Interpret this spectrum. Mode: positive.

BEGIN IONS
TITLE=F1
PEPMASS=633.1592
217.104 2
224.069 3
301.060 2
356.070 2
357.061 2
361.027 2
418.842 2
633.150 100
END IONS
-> Likely siloxane background ion. A better scan would help confirm this. Estimated probability 0.93. Retention time: 9.0 min.

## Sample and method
Sample origin: Homo sapiens
MS platform: maXis
Study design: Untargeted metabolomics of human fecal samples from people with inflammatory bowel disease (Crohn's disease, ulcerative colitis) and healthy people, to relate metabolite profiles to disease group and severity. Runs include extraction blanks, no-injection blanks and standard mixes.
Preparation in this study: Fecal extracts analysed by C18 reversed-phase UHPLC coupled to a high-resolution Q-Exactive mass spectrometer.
Clinical group: inflammatory bowel disease
Material: feces
Project: IBD Severity Part 2 Human Samples
